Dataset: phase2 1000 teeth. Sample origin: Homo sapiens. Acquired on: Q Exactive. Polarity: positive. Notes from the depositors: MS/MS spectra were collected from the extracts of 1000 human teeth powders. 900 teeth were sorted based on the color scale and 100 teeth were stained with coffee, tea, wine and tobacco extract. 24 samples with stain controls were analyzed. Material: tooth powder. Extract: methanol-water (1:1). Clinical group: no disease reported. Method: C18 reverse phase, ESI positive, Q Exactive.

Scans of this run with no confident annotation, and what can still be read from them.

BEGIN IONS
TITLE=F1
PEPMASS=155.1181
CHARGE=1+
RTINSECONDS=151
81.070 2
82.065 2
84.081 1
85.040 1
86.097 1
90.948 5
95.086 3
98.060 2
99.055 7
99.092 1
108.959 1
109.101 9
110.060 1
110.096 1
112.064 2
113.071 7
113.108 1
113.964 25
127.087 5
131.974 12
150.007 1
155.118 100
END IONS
Best ion formula, uncertain: C8H15N2O+. This ion alone may not settle the call.

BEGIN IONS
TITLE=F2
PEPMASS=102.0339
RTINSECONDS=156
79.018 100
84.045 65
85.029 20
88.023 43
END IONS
No formula scored well. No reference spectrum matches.

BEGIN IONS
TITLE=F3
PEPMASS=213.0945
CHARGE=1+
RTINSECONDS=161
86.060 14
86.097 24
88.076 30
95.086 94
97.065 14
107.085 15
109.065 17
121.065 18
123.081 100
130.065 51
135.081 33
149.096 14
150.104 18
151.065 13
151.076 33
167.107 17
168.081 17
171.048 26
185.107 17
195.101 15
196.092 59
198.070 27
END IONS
Mass differences fit C3H6 to 171.048. By mass alone: 121.065 C8H9O+, 109.065 C7H9O+, 107.085 C8H11+, 95.086 C7H11+, 88.076 C4H10NO+, 86.060 C4H8NO+. No formula scored well. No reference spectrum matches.

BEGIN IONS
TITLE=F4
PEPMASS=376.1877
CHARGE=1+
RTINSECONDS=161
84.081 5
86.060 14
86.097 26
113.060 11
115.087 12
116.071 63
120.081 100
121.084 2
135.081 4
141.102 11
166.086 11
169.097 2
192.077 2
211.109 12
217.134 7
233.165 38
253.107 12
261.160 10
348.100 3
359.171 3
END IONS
Best ion formula, uncertain: C19H26N3O5+. Estimated probability 0.64.
Fragment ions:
- 84.081 C5H10N+
- 86.060 C4H8NO+
- 86.097 C5H12N+
- 113.060 C6H9O2+
- 115.087 C5H11N2O+
- 116.071 C5H10NO2+
- 120.081 C8H10N+
- 135.081 C9H11O+
- 141.102 C7H13N2O+
- 166.086 C9H12NO2+
- 211.109 C10H15N2O3+
- 217.134 C13H17N2O+
- 233.165 C14H21N2O+
- 253.107 C13H17O5+
- 261.160 C15H21N2O2+

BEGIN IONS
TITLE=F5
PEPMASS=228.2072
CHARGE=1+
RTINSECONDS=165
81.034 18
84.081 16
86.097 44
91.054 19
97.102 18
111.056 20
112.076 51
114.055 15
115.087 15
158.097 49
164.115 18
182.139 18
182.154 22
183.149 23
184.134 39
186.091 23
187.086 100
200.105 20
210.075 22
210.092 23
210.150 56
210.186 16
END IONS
Best ion formula, uncertain: C12H26N3O+. This scan alone may not settle the call.

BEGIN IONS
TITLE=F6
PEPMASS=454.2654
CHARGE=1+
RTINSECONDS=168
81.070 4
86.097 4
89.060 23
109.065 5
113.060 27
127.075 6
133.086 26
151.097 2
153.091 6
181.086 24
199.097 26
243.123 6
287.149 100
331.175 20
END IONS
Ion C20H40NO10+, likely [M+NH4]+ of C20H36O10; structure open. Estimated probability 0.97.
Fragment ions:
- 89.060 C4H9O2+
- 109.065 C7H9O+
- 113.060 C6H9O2+
- 127.075 C7H11O2+
- 133.086 C6H13O3+
- 153.091 C9H13O2+
- 181.086 C10H13O3+
- 199.097 C10H15O4+
- 243.123 C12H19O5+

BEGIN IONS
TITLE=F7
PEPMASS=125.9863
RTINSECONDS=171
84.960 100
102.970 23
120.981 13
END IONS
Probably not a sample metabolite as such: calcium adduct ion, CaC3H4NO2+. Estimated probability 0.65.

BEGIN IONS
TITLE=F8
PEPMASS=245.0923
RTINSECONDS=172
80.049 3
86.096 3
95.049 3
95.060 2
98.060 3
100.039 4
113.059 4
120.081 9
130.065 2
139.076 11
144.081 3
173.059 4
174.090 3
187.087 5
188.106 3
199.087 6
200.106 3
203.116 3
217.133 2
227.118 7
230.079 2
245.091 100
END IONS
Mass differences fit CH2O2 to 199.087. By mass alone: 144.081 C10H10N+, 130.065 C9H8N+, 120.081 C8H10N+, 100.039 C4H6NO2+, 95.060 C5H7N2+, 80.049 C5H6N+. No formula scored well. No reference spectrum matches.

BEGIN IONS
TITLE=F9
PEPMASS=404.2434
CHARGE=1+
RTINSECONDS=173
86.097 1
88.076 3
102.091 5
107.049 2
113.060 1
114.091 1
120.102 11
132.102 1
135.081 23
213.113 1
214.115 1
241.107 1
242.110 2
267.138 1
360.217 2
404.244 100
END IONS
Ion C23H34NO5+, likely [M+H]+ of C23H33NO5; structure open. Estimated probability 0.77.
Fragment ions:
- 86.097 C5H12N+
- 88.076 C4H10NO+
- 102.091 C5H12NO+
- 107.049 C7H7O+
- 113.060 C6H9O2+
- 114.091 C6H12NO+
- 120.102 C5H14NO2+
- 135.081 C9H11O+
- 241.107 C12H17O5+
- 360.217 C21H30NO4+ (loss of C2H4O)
- 404.244 C23H34NO5+ (precursor)
Structure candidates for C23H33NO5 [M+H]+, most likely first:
- CC(C)(c1ccc(O)cc1)c1ccc(OCC(O)CN(CCO)CCCO)cc1 (in silico): 16%
- none of these: 84%

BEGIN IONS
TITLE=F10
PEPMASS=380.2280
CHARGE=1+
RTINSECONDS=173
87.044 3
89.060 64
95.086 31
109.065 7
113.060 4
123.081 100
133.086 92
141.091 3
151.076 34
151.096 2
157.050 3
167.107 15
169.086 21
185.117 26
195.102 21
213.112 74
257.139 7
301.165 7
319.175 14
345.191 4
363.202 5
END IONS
Ion C17H34NO8+, likely [M+NH4]+ of C17H30O8; structure open. Estimated probability 0.82.
Fragment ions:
- 89.060 C4H9O2+
- 95.086 C7H11+
- 109.065 C7H9O+
- 123.081 C8H11O+
- 133.086 C6H13O3+
- 151.076 C9H11O2+
- 167.107 C10H15O2+
- 169.086 C9H13O3+
- 185.117 C10H17O3+
- 195.102 C11H15O3+
- 301.165 C15H25O6+ (loss of C2H9NO2)
- 319.175 C15H27O7+ (loss of C2H7NO)
- 345.191 C17H29O7+ (loss of H2O + NH3)
- 363.202 C17H31O8+ (loss of NH3)

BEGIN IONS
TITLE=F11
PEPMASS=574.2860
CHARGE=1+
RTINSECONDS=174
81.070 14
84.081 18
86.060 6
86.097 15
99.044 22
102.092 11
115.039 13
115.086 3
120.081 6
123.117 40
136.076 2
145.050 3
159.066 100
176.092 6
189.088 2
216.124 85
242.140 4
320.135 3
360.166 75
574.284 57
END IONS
Best ion formula, uncertain: C27H44NO12+. Estimated probability 0.78.
Fragment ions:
- 81.070 C6H9+
- 84.081 C5H10N+
- 86.060 C4H8NO+
- 86.097 C5H12N+
- 99.044 C5H7O2+
- 102.092 C5H12NO+
- 115.039 C5H7O3+
- 120.081 C8H10N+
- 123.117 C9H15+
- 159.066 C7H11O4+
- 176.092 C7H14NO4+
- 216.124 C10H18NO4+
- 360.166 C16H26NO8+
- 574.284 C27H44NO12+ (precursor)

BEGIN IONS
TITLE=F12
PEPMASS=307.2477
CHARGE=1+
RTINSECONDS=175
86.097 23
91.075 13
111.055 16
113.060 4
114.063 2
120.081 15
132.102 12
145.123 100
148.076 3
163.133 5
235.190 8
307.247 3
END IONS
By mass alone: 120.081 C8H10N+, 111.055 C5H7N2O+, 91.075 C4H11O2+, 86.097 C5H12N+. No formula scored well. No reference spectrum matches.

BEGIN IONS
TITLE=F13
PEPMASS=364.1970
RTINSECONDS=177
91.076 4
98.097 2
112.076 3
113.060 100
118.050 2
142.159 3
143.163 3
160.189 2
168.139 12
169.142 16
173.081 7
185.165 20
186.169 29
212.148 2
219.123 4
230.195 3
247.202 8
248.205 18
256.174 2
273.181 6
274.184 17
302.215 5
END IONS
Ion C16H30NO8+, likely [M+NH4]+ of C16H26O8; structure open. This scan alone may not settle the call. Estimated probability 0.85.
Fragment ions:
- 113.060 C6H9O2+
- 168.139 C10H18NO+
- 173.081 C8H13O4+
- 219.123 C10H19O5+
Structure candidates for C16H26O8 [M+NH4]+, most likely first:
- C=C(C)C(=O)OCC(O)COCCOCC(O)COC(=O)C(=C)C: 15%
- C=C(C)C(=O)COC(O)COCCOCC(O)COC(=O)C(=C)C: 4%
- CC=CC(=O)OCC(O)COCCOCC(O)COC(=O)C=CC: 4%
- none of these: 77%

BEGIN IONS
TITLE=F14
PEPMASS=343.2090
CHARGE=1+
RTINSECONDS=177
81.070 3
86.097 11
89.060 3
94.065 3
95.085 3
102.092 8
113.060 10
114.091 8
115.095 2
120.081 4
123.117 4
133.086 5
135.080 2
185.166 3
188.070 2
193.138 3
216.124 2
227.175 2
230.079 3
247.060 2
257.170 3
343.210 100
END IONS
By mass alone: 133.086 C6H13O3+, 123.117 C9H15+, 120.081 C8H10N+, 113.060 C6H9O2+, 102.092 C5H12NO+, 95.085 C7H11+, 94.065 C6H8N+, 89.060 C4H9O2+, 86.097 C5H12N+, 81.070 C6H9+. No formula scored well. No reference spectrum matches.

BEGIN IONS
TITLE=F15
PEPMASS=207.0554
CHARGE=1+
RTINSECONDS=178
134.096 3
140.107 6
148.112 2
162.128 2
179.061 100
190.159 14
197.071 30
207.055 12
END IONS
[M+H-H2O]+ of C13H8N2O2; best candidate, uncertain: phenazine-1-carboxylic acid, O=C(O)c1cccc2nc3ccccc3nc12. Estimated probability 0.68.
Fragment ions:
- 179.061 C12H7N2+ (loss of CO)
- 207.055 C13H7N2O+ (precursor)
Structure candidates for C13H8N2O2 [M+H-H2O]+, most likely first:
- phenazine-1-carboxylic acid, O=C(O)c1cccc2nc3ccccc3nc12: 68%
- none of these: 32%

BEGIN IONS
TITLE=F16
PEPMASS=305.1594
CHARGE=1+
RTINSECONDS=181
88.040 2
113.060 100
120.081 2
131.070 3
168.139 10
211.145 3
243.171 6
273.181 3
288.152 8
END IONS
Ion C14H25O7+, likely [M+H]+ of C14H24O7; structure open. This scan alone may not settle the call. Estimated probability 0.72.
Fragment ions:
- 113.060 C6H9O2+

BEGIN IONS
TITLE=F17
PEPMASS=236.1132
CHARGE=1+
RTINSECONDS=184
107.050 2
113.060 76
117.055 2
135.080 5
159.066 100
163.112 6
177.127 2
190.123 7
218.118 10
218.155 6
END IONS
[M+NH4]+ of C9H14O6, probably triacetin, CC(=O)OCC(COC(C)=O)OC(C)=O. This scan alone may not settle the call. Estimated probability 0.76.
Fragment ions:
- 113.060 C6H9O2+
- 159.066 C7H11O4+ (loss of C2H7NO2)
Structure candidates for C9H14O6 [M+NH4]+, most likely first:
- triacetin, CC(=O)OCC(COC(C)=O)OC(C)=O: 76%
- 1,1-diacetyloxypropan-2-yl acetate, CC(=O)OC(C)C(OC(C)=O)OC(C)=O: 4%
- none of these: 20%

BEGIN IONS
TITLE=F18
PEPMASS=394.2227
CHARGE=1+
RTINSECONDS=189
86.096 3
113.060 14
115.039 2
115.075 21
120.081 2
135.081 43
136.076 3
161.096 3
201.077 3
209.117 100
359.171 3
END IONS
[M+NH4]+ of C21H28O6; a weak lead is Bisphenol A bis(2,3-dihydroxypropyl) ether, CC(C)(c1ccc(OCC(O)CO)cc1)c1ccc(OCC(O)CO)cc1 or something close to it. Estimated probability 0.52.
Fragment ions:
- 113.060 C6H9O2+
- 115.075 C6H11O2+
- 135.081 C9H11O+
- 209.117 C12H17O3+
Structure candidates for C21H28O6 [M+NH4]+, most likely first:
- Bisphenol A bis(2,3-dihydroxypropyl) ether, CC(C)(c1ccc(OCC(O)CO)cc1)c1ccc(OCC(O)CO)cc1: 30%
- none of these: 70%

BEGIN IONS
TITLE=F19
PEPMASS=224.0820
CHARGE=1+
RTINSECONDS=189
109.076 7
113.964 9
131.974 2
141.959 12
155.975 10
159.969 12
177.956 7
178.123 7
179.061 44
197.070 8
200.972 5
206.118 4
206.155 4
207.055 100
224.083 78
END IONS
[M+H]+ of C13H9N3O, probably phenazine-1-carboxamide, NC(=O)c1cccc2nc3ccccc3nc12. Likely class: Diazanaphthalenes. Estimated probability 0.85.
Fragment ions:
- 179.061 C12H7N2+ (loss of CH3NO)
- 197.070 C12H9N2O+ (loss of HCN)
- 207.055 C13H7N2O+ (loss of NH3)
- 224.083 C13H10N3O+ (precursor)
Structure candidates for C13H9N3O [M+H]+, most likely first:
- phenazine-1-carboxamide, NC(=O)c1cccc2nc3ccccc3nc12: 85%
- none of these: 15%

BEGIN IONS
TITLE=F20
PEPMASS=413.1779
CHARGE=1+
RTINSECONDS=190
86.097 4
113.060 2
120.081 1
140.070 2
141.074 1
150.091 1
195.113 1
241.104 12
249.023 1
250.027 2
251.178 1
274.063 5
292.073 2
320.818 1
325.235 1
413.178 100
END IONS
By mass alone: 120.081 C8H10N+, 86.097 C5H12N+. No formula scored well. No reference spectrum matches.

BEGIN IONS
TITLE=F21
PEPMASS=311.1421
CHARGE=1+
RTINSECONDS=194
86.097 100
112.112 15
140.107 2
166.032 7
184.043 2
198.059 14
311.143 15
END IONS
Formula candidates: C15H23N2O3S+ (100% of fragment height). If right, neutral C15H22N2O3S, [M+H]+. Assuming C15H23N2O3S+: peaks explained: 198.059 C9H12NO2S+, 166.032 C8H8NOS+, 112.112 C7H14N+, 86.097 C5H12N+. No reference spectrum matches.

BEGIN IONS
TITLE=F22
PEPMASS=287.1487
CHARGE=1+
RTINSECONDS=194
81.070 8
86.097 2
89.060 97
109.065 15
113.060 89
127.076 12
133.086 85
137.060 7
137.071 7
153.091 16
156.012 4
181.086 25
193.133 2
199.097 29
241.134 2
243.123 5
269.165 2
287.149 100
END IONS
Formula candidates: C14H23O6+ (82% of fragment height). If right, neutral C14H22O6, [M+H]+. Assuming C14H23O6+: assigned ions: 243.123 C12H19O5+, 199.097 C10H15O4+, 181.086 C10H13O3+, 153.091 C9H13O2+, 137.060 C8H9O2+, 133.086 C6H13O3+, 127.076 C7H11O2+, 113.060 C6H9O2+, 109.065 C7H9O+, 89.060 C4H9O2+, 81.070 C6H9+. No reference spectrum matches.
